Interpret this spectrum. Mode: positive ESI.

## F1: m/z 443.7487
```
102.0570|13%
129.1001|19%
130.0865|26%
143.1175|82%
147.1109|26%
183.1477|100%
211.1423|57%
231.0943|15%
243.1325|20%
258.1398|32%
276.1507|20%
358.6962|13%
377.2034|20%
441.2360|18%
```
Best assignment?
By mass alone: 130.0865 C6H12NO2+. No confident formula. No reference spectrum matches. It comes off at 165 s.

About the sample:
Study organism: Coral
Instrument: Q Exactive
Material: whole coral
Project: Coral Organelles
